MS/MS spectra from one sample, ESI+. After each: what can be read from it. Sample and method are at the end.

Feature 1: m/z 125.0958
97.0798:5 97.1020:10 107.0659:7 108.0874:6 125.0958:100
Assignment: C8H13O+; most likely C8H12O as [M+H]+. No structure assigned. Observed at 3.1 min.

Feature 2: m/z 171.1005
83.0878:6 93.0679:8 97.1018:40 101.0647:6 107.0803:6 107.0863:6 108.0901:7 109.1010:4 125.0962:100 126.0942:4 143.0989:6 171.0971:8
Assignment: C9H15O3+; most likely C9H14O3 as [M+H]+. No structure assigned. A better scan would help confirm this. Observed at 3.1 min.
Assigned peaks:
- m/z 125.0962 C8H13O+ (loss of CH2O2)
- m/z 109.1010 C8H13+ (loss of CH2O3)
- m/z 107.0863 C8H11+ (loss of CH2O2 + H2O)
- m/z 97.1018 C7H13+ (loss of C2H2O3)

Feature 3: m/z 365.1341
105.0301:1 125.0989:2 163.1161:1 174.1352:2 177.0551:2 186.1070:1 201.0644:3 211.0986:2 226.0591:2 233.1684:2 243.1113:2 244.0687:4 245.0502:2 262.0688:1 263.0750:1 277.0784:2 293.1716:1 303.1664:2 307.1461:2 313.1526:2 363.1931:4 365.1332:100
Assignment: Ion formula C20H22NaO5+; adduct and structure open. Another ion of the same compound would help confirm this. Observed at 3.1 min.

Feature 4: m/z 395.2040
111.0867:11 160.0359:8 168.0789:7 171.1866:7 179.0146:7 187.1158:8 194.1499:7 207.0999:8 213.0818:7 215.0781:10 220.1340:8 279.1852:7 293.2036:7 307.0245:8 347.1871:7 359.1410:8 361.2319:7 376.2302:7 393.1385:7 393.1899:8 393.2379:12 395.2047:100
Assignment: Ion formula C19H32NaO7+; adduct and structure open. Another ion of the same compound would help confirm this. Observed at 3.1 min.

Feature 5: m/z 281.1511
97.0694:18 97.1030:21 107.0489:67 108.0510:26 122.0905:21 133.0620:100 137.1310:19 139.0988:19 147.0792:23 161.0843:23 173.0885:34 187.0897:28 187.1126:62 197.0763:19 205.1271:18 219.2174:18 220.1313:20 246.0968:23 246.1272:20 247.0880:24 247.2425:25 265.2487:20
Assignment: Ion formula probably C19H21O2+. A better scan would help confirm this. Much of the strong signal is not assigned to this ion. Observed at 3.2 min.

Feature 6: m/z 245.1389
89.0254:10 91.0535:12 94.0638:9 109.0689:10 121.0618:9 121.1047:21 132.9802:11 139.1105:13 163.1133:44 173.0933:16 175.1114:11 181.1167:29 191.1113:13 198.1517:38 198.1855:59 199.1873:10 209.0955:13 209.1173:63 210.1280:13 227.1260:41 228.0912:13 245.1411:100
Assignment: Ion formula probably C12H21O5+. Observed at 3.2 min.

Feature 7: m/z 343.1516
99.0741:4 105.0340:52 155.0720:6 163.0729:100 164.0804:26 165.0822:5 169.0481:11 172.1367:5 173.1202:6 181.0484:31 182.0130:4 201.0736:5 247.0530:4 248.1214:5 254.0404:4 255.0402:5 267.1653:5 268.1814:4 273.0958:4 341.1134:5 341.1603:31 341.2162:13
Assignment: Ion formula probably C20H23O5+. Much of the strong signal is not assigned to this ion. Observed at 3.2 min.

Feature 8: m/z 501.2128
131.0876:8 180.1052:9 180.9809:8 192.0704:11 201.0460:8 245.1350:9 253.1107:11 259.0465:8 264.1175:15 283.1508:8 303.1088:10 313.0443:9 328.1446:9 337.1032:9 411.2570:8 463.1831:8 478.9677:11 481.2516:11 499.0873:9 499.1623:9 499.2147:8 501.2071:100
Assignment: Ion formula probably C25H34NaO9+. Another ion of the same compound would help confirm this. Observed at 3.2 min.

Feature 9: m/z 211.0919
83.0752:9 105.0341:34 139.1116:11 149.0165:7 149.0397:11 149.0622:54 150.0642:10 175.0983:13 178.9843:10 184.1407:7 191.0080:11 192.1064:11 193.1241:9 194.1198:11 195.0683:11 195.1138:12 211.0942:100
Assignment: Ion formula probably C9H16NaO4+. Another ion of the same compound would help confirm this. Observed at 3.2 min.

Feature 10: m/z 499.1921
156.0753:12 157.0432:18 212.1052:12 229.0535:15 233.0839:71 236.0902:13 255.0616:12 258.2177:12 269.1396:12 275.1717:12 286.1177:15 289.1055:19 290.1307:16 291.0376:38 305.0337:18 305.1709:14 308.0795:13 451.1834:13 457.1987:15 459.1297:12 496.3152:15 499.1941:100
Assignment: Ion formula probably C25H32NaO9+. Another ion of the same compound would help confirm this. Observed at 3.2 min.

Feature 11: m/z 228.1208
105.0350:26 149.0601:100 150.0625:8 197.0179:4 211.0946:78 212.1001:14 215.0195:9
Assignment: Likely 2-(2-Hydroxyethoxy)ethyl benzoate, O=C(OCCOCCO)c1ccccc1 (C11H14O4, [M+NH4]+). Likely class: Benzene and substituted derivatives. A better scan would help confirm this. Observed at 3.3 min.
Assigned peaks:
- m/z 211.0946 C11H15O4+ (loss of NH3)
- m/z 149.0601 C9H9O2+ (loss of C2H9NO2)
- m/z 105.0350 C7H5O+ benzoyl
Candidates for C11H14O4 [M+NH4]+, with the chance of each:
- 70% 2-(2-Hydroxyethoxy)ethyl benzoate, O=C(OCCOCCO)c1ccccc1
- 30% other

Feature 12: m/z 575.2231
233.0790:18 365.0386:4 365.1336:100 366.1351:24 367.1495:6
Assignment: C31H36NaO9+; most likely C31H36O9 as [M+Na]+. No structure assigned. A better scan would help confirm this. Observed at 3.3 min.
Assigned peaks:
- m/z 365.1336 C20H22NaO5+

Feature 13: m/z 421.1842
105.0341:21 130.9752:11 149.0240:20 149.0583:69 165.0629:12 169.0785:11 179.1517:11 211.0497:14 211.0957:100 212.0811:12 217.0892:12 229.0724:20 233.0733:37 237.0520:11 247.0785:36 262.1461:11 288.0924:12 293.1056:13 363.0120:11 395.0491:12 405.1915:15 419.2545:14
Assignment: Likely 2-(2-Hydroxyethoxy)ethyl benzoate, O=C(OCCOCCO)c1ccccc1 (C11H14O4, [2M+H]+). Likely class: Benzene and substituted derivatives. Another ion of the same compound would help confirm this. Observed at 3.3 min.
Assigned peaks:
- m/z 247.0785 C10H15O7+
- m/z 229.0724 C10H13O6+
- m/z 211.0957 C11H15O4+
- m/z 149.0583 C9H9O2+
- m/z 149.0240 C8H5O3+
- m/z 105.0341 C7H5O+ benzoyl

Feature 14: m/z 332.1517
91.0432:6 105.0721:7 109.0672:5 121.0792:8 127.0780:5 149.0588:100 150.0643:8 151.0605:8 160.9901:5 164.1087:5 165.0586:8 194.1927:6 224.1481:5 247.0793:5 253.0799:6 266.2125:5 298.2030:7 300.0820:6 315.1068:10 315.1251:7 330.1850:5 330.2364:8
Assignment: Ion formula probably C18H22NO5+. A better scan would help confirm this. Observed at 3.3 min.
Assigned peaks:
- m/z 315.1251 C18H19O5+ (loss of NH3)
- m/z 164.1087 C10H14NO+
- m/z 149.0588 C9H9O2+
Candidates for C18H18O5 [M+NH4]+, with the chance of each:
- 29% Diethylene glycol dibenzoate, O=C(OCCOCCOC(=O)c1ccccc1)c1ccccc1
- 71% other

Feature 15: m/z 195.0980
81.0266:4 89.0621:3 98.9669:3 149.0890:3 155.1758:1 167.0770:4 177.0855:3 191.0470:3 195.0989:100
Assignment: Ion formula C9H16NaO3+; adduct and structure open. Another ion of the same compound would help confirm this. Observed at 3.3 min.

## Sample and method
Source given for the study: environmental samples
Mass spectrometer: maXis
Study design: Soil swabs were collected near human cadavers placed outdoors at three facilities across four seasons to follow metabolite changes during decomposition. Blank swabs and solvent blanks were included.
Sample: method: reverse phase C18, positive ESI, maXis II; setting: semi-arid steppe facility; treatment: cadaver decomposition; material: soil swab near human cadaver
Study: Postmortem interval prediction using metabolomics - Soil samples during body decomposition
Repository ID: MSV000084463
